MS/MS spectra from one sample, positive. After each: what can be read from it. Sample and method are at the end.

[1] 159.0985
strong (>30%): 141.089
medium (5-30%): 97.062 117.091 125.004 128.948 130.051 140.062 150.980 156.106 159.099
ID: By mass alone: 117.091 C6H13O2+. tR 71 s.

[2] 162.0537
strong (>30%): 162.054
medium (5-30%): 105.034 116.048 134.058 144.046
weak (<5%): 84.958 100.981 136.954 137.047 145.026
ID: Mass differences fit NH3 to 145.026, CO to 134.058, CH2O2 to 116.048. tR 100 s.

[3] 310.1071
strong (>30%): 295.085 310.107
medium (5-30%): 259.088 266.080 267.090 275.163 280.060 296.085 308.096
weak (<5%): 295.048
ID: Tentative composition C18H16NO4+. A better scan would help confirm this. tR 149 s.

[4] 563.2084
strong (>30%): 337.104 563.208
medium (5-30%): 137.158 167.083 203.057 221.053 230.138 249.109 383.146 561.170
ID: Tentative composition C26H36NaO12+. A better scan would help confirm this. tR 155 s.

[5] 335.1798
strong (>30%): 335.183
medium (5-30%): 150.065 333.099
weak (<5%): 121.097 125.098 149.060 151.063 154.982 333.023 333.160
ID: By mass alone: 121.097 C4H13N2O2+. tR 222 s.

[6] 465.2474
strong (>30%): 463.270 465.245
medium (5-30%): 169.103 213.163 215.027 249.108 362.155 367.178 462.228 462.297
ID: Unknown. tR 264 s.

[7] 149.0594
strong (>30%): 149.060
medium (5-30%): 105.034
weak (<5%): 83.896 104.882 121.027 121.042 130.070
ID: Likely formula C9H8O2 ([M+H]+, ion C9H9O2+). (p = 0.82). tR 273 s.
Fragment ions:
- 105.034 = C7H5O+ loss of C2H4O
- 149.060 = C9H9O2+ precursor
Ranked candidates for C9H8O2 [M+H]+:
- Vinyl benzoate, C=COC(=O)c1ccccc1, p=0.30
- other, p=0.70

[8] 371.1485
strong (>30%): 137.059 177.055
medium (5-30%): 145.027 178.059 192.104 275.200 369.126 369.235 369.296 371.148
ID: Tentative composition C21H23O6+. tR 291 s.

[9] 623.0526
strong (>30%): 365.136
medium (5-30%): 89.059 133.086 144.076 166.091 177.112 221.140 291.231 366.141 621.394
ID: By mass alone: 144.076 C5H10N3O2+, 89.059 C4H9O2+. Commonly read as 89.059 (polyethylene glycol unit), though other structures fit. tR 364 s.

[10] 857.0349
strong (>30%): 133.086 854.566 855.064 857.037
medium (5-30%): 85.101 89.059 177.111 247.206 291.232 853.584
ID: By mass alone: 133.086 C6H13O3+, 89.059 C4H9O2+, 85.101 C6H13+. Commonly read as 133.086 (polyethylene glycol unit), 89.059 (polyethylene glycol unit), though other structures fit. tR 365 s.

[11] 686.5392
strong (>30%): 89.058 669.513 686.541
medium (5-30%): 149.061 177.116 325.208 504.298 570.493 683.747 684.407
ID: Mass differences fit NH3 to 669.513. tR 449 s.

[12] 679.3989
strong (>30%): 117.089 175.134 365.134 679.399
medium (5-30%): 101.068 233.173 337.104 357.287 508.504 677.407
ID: Not annotated. tR 478 s.

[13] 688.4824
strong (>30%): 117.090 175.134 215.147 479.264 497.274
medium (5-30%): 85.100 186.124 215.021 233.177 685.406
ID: By mass alone: 117.090 C6H13O2+. tR 479 s.

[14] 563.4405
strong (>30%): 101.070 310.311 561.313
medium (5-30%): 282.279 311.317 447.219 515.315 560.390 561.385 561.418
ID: By mass alone: 101.070 C4H9N2O+. tR 510 s.

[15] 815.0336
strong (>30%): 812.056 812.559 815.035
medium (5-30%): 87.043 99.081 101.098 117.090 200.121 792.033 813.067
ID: By mass alone: 117.090 C6H13O2+. tR 541 s.

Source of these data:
Organism or sample type: Homo sapiens
Acquired on: maXis
Study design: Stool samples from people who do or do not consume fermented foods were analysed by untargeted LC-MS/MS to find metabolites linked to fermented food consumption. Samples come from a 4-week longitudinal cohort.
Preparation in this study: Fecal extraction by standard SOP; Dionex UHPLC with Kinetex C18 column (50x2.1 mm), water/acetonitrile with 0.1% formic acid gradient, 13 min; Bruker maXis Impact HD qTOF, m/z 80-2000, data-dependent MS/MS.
Material: feces
Study: Danone fermentation study
Repository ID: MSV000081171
